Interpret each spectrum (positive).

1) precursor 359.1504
High, >40%: m/z 59.051 [C3H7O+]
Mid, 10-40%: m/z 185.083 [C9H13O4+] / 167.072 [C9H11O3+] / 139.077 [C8H11O2+] / 127.040 [C6H7O3+] / 125.025 [C6H5O3+] / 111.045 [C6H7O2+] / 109.030 [C6H5O2+] / 99.045 [C5H7O2+] / 87.045 [C4H7O2+] / 83.051 [C5H7O+] / 81.035 [C5H5O+] / 57.035 [C3H5O+]
Low, <10%: m/z 115.077 [C6H11O2+]
Tentative composition C20H23O6+. Confidence 0.81. It comes off at 540 s.

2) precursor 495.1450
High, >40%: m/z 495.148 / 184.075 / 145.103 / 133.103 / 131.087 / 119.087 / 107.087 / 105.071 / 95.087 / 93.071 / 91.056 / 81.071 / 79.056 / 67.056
By mass alone: 131.087 C10H11+, 119.087 C9H11+, 107.087 C8H11+, 105.071 C8H9+, 95.087 C7H11+, 91.056 C7H7+. Often a marker: 91.056 (benzyl or tropylium); isomers are possible. No confident formula. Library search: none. It comes off at 543 s.

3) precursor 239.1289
High, >40%: m/z 163.077 [C10H11O2+ (loss of C3H8O2)] / 105.035 [C7H5O+] / 59.051 [C3H7O+]
Mid, 10-40%: m/z 239.127 [C13H19O4+ precursor] / 207.103 [C12H15O3+ (loss of CH4O)] / 179.108 [C11H15O2+ (loss of C2H4O2)] / 161.097 [C11H13O+ (loss of C2H6O3)] / 137.097 [C9H13O+] / 133.102 / 123.082 / 119.087 [C9H11+] / 109.102 [C8H13+] / 107.087 [C8H11+] / 95.087 [C7H11+]
Likely formula C13H18O4 ([M+H]+, ion C13H19O4+). Confidence 0.89. It comes off at 547 s.

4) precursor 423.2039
High, >40%: m/z 390.224 / 313.145 [C19H21O4+] / 133.102 / 123.082 / 121.102 / 119.087 [C9H11+] / 109.103 [C8H13+] / 109.066 [C7H9O+] / 107.087 [C8H11+] / 97.066 [C6H9O+] / 95.087 [C7H11+] / 93.071 [C7H9+] / 83.051 [C5H7O+] / 81.071 [C6H9+]
Likely formula C22H30O8 ([M+H]+, ion C22H31O8+). Confidence 0.84. It comes off at 557 s.

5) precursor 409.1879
High, >40%: m/z 271.136 [C17H19O3+] / 229.124 [C15H17O2+] / 187.113 [C13H15O+] / 173.098 [C12H13O+] / 145.102 / 133.102 / 123.082 / 121.102 / 119.087 [C9H11+] / 109.102 [C8H13+] / 109.066 [C7H9O+] / 107.087 [C8H11+] / 95.087 [C7H11+] / 81.071 [C6H9+]
Tentative composition C21H29O8+. Confidence 0.57. It comes off at 571 s.

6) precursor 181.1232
High, >40%: m/z 181.124 [C11H17O2+ precursor]
Mid, 10-40%: m/z 163.113 [C11H15O+ (loss of H2O)] / 135.118 [C10H15+ (loss of CH2O2)] / 123.082 / 121.102 / 107.087 [C8H11+ (loss of C3H6O2)] / 95.087 [C7H11+ (loss of C4H6O2)] / 93.071 [C7H9+ (loss of C4H8O2)]
Low, <10%: m/z 145.102 / 139.076 [C8H11O2+ (loss of C3H6)] / 125.061 [C7H9O2+ (loss of C4H8)] / 121.066 [C8H9O+ (loss of C3H8O)] / 116.973 / 81.071 [C6H9+]
Likely Dihydroactinidiolide, CC1(C)CCCC2(C)OC(=O)C=C12 or a close isomer (C11H16O2, [M+H]+). Class: Benzofurans. Confidence 0.76. It comes off at 576 s.
Ranked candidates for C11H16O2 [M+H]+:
0.41 Dihydroactinidiolide, CC1(C)CCCC2(C)OC(=O)C=C12
0.59 none of these

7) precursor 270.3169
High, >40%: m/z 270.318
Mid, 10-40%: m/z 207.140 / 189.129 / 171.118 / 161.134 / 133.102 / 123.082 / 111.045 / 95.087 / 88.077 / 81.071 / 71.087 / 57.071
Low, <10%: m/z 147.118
Tentative composition C18H40N+. It comes off at 583 s.

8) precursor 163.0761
High, >40%: m/z 145.066 [C10H9O+ (loss of H2O)] / 117.071 [C9H9+ (loss of CH2O2)]
Mid, 10-40%: m/z 163.077 [C10H11O2+ precursor] / 107.087 [C8H11+ (loss of C2O2)] / 105.035 [C7H5O+ (loss of C3H6O)]
Low, <10%: m/z 146.069 / 145.102 / 135.118 / 121.102 / 118.074 / 93.071 [C7H9+ (loss of C3H2O2)] / 91.056 [C7H7+ (loss of C3H4O2)] / 79.056 [C6H7+ (loss of C4H4O2)] / 67.056 [C5H7+ (loss of C5H4O2)]
Likely formula C10H10O2 ([M+H]+, ion C10H11O2+). Confidence 0.77. It comes off at 592 s.
Ranked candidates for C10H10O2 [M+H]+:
0.06 Benzoylacetone, CC(=O)CC(=O)c1ccccc1
0.03 4-oxo-4-phenylbutanal, O=CCCC(=O)c1ccccc1
0.03 Allyl benzoate, C=CCOC(=O)c1ccccc1
0.88 none of these

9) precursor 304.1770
High, >40%: m/z 113.061 [C6H9O2+ (*CCOC(=O)C(=C)C)]
Mid, 10-40%: m/z 91.056 [C7H7+]
Low, <10%: m/z 212.239 / 114.064 / 69.035 [C4H5O+ (*C(=O)C(=C)C)] / 58.067
[M+NH4]+ of C14H22O6, probably C=C(C)C(=O)OCCOCCOCCOC(=O)C(=C)C. Class: Carboxylic acids and derivatives. Confidence 0.74. It comes off at 603 s.
Ranked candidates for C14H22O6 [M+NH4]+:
0.74 C=C(C)C(=O)OCCOCCOCCOC(=O)C(=C)C
0.26 none of these

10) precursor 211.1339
High, >40%: m/z 151.113 [C10H15O+ (loss of C2H4O2)] / 147.118 [C11H15+ (loss of CH2O2 + H2O)] / 137.097 [C9H13O+ (loss of C3H6O2)] / 123.118 [C9H15+ (loss of C3H4O3)] / 119.087 [C9H11+ (loss of C3H8O3)] / 109.066 [C7H9O+] / 105.071 [C8H9+] / 81.071 [C6H9+]
Mid, 10-40%: m/z 183.139 [C11H19O2+ (loss of CO)] / 165.129 [C11H17O+ (loss of CH2O2)] / 133.102 / 95.087 [C7H11+] / 91.056 [C7H7+] / 67.056 [C5H7+]
Tentatively the lipid FA 12:2;O2 (C12H20O4, [M+H-H2O]+). Confidence 0.57. It comes off at 606 s.

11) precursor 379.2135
High, >40%: m/z 379.216 [C21H31O6+ precursor] / 174.129 / 133.102 / 123.082 / 121.102 / 119.087 [C9H11+] / 109.103 [C8H13+] / 107.087 [C8H11+] / 101.061 [C5H9O2+] / 97.066 [C6H9O+] / 95.087 [C7H11+] / 93.071 [C7H9+] / 81.071 [C6H9+] / 69.071 [C5H9+]
Likely formula C21H30O6 ([M+H]+, ion C21H31O6+). Confidence 0.80. It comes off at 628 s.

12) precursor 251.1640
High, >40%: m/z 251.165 [C15H23O3+ precursor] / 219.139 / 191.144 / 173.133 [C13H17+ (loss of C2H6O3)] / 95.086 [C7H11+]
Mid, 10-40%: m/z 145.102 / 135.117 [C10H15+] / 123.081 / 121.102 / 109.102 [C8H13+] / 107.086 [C8H11+] / 98.985 / 93.071 [C7H9+] / 81.071 [C6H9+]
Likely formula C15H22O3 ([M+H]+, ion C15H23O3+). Confidence 0.94. It comes off at 656 s.

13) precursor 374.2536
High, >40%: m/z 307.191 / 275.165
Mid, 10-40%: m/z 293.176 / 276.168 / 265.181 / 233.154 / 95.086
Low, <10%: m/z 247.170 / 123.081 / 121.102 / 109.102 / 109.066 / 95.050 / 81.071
By mass alone: 109.102 C8H13+, 109.066 C7H9O+, 95.086 C7H11+, 95.050 C6H7O+, 81.071 C6H9+. No confident formula. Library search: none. It comes off at 657 s.

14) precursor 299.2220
High, >40%: m/z 249.186 / 221.191 / 203.180 [C15H23+ (loss of C2H8O4)] / 137.097 [C9H13O+] / 111.118 [C8H15+] / 109.102 [C8H13+] / 97.102 [C7H13+] / 95.087 [C7H11+] / 83.087 [C6H11+] / 81.071 [C6H9+] / 69.071 [C5H9+]
Mid, 10-40%: m/z 267.197 / 133.102 / 57.071 [C4H9+]
Composition C17H31O4+; not identified further. Confidence 0.99. It comes off at 664 s.

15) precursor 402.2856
High, >40%: m/z 321.208 / 275.202 / 121.102 / 95.087 [C7H11+]
Mid, 10-40%: m/z 303.197 / 257.191 [C18H25O+] / 135.118 [C10H15+] / 133.102 / 119.086 [C9H11+] / 111.045 [C6H7O2+] / 109.102 [C8H13+] / 107.087 [C8H11+] / 93.071 [C7H9+] / 81.071 [C6H9+]
Likely formula C21H36O6 ([M+NH4]+, ion C21H40NO6+). Confidence 0.96. It comes off at 672 s.

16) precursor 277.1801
High, >40%: m/z 277.181 [C17H25O3+ precursor] / 245.155 / 235.170
Mid, 10-40%: m/z 217.159 / 217.124 [C14H17O2+ (loss of C3H8O)] / 199.149 [C15H19+ (loss of C2H6O3)] / 133.102 / 123.081 / 121.102 / 109.102 [C8H13+] / 107.087 [C8H11+] / 95.087 [C7H11+] / 93.071 [C7H9+] / 81.071 [C6H9+]
Tentative composition C17H25O3+. A better scan would help confirm this. Confidence 0.75. It comes off at 674 s.

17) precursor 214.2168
High, >40%: m/z 214.218 [C13H28NO+ precursor] / 95.087 [C7H11+] / 81.071 [C6H9+] / 57.035 [C3H5O+]
Mid, 10-40%: m/z 161.133 / 151.149 [C11H19+ (loss of C2H9NO)] / 149.941 / 130.160 [C8H20N+ (loss of C5H8O)] / 109.102 [C8H13+] / 107.087 [C8H11+] / 97.102 [C7H13+] / 85.066 [C5H9O+] / 71.050 [C4H7O+] / 69.071 [C5H9+]
Tentative composition C13H28NO+. Confidence 0.88. It comes off at 675 s.

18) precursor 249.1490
High, >40%: m/z 249.150 [C15H21O3+ precursor] / 231.175 / 213.165 / 203.181 / 189.165 / 189.128 [C13H17O+ (loss of C2H4O2)] / 163.149 [C12H19+ (loss of C3H2O3)] / 147.118 [C11H15+] / 133.102 / 121.102 / 119.086 [C9H11+] / 109.102 [C8H13+] / 107.087 [C8H11+] / 95.087 [C7H11+]
Composition C15H21O3+; not identified further. Confidence 0.94. It comes off at 675 s.

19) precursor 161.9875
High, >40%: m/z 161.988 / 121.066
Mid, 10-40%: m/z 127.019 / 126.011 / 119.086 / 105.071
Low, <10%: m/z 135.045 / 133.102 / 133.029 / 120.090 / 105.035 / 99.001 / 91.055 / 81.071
Likely formula C6H5Cl2N ([M+H]+, ion C6H6Cl2N+). It comes off at 676 s.

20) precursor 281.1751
High, >40%: m/z 249.186 / 249.150 / 207.139 [C13H19O2+ (loss of CH7NaO2)] / 121.102 / 109.102 [C8H13+] / 95.087 [C7H11+] / 83.087 [C6H11+] / 81.071 [C6H9+] / 69.071 [C5H9+] / 57.071 [C4H9+]
Mid, 10-40%: m/z 133.102 / 123.081 / 119.086 [C9H11+] / 107.087 [C8H11+]
Likely formula C14H26O4 ([M+Na]+, ion C14H26NaO4+). Confidence 0.73. It comes off at 685 s.

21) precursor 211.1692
High, >40%: m/z 109.102 [C8H13+] / 95.086 [C7H11+] / 83.087 [C6H11+] / 81.071 [C6H9+] / 69.071 [C5H9+]
Mid, 10-40%: m/z 194.118 / 151.112 [C10H15O+ (loss of C3H8O)] / 135.117 [C10H15+ (loss of C3H8O2)] / 123.117 [C9H15+ (loss of C4H8O2)] / 107.086 [C8H11+] / 93.071 [C7H9+] / 71.050 [C4H7O+] / 67.055 [C5H7+] / 55.055 [C4H7+]
Likely the lipid FA 13:1;O (C13H24O3, [M+H-H2O]+). Confidence 0.72. It comes off at 691 s.

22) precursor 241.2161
High, >40%: m/z 200.201 / 135.117 / 121.102 / 109.102 [C8H13+] / 95.086 [C7H11+] / 83.086 [C6H11+] / 69.071 [C5H9+]
Mid, 10-40%: m/z 191.180 / 107.086 [C8H11+] / 97.102 [C7H13+] / 97.066 [C6H9O+] / 93.071 [C7H9+] / 81.071 [C6H9+] / 57.071 [C4H9+]
Composition C15H29O2+; not identified further. Confidence 1.00. It comes off at 695 s.

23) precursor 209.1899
High, >40%: m/z 209.190 [C14H25O+ precursor] / 167.144
Mid, 10-40%: m/z 153.128 [C10H17O+ (loss of C4H8)] / 135.117 [C10H15+ (loss of C4H10O)] / 125.097 [C8H13O+ (loss of C6H12)] / 121.102 / 111.081 [C7H11O+ (loss of C7H14)] / 109.102 [C8H13+] / 107.086 [C8H11+] / 95.086 [C7H11+] / 93.071 [C7H9+] / 85.029 / 83.050 [C5H7O+] / 69.071 [C5H9+]
Composition C14H25O+; not identified further. Confidence 1.00. It comes off at 695 s.

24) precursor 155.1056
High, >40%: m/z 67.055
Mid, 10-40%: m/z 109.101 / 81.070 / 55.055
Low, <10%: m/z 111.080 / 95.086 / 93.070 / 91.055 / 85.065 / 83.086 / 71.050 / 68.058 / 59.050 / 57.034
Mass differences fit CH2O2 to 109.101. By mass alone: 83.086 C6H11+, 81.070 C6H9+, 67.055 C5H7+, 55.055 C4H7+. No confident formula. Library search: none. It comes off at 704 s.

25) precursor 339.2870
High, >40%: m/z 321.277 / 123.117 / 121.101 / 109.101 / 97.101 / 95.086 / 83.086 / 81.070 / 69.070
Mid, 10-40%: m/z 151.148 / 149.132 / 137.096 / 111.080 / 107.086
Mass differences fit H2O to 321.277. By mass alone: 83.086 C6H11+, 81.070 C6H9+, 69.070 C5H9+. No confident formula. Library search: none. It comes off at 705 s.

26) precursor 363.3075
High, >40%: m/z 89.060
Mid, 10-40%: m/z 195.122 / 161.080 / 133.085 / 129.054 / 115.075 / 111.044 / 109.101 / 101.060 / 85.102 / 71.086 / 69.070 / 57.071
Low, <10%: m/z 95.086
By mass alone: 89.060 C4H9O2+, 85.102 C6H13+, 71.086 C5H11+, 69.070 C5H9+, 57.071 C4H9+. Often a marker: 89.060 (polyethylene glycol unit); isomers are possible. No confident formula. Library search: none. It comes off at 707 s.

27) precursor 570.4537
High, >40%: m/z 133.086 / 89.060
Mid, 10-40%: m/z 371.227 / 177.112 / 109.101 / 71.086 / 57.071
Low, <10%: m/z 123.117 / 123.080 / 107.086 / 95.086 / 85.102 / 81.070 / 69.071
By mass alone: 95.086 C7H11+, 89.060 C4H9O2+, 85.102 C6H13+, 81.070 C6H9+, 71.086 C5H11+, 69.071 C5H9+, 57.071 C4H9+. Often a marker: 89.060 (polyethylene glycol unit); isomers are possible. No confident formula. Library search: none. It comes off at 708 s.

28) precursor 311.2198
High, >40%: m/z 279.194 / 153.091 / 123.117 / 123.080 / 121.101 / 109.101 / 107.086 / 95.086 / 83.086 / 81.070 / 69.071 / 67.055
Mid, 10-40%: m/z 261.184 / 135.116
Mass differences fit CH4O to 279.194. By mass alone: 95.086 C7H11+, 83.086 C6H11+, 81.070 C6H9+, 69.071 C5H9+, 67.055 C5H7+. No confident formula. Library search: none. It comes off at 709 s.

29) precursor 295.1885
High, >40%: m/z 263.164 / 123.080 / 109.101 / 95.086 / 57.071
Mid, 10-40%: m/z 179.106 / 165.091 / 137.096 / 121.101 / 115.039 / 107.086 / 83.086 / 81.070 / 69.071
Mass differences fit CH4O to 263.164. By mass alone: 95.086 C7H11+, 83.086 C6H11+, 81.070 C6H9+, 69.071 C5H9+, 57.071 C4H9+. No confident formula. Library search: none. It comes off at 710 s.

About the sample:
Listed for the study as a whole: Synechococcus, environmental samples
Mass spectrometer: Q Exactive
This injection: method: Pos mode, MS2
Study: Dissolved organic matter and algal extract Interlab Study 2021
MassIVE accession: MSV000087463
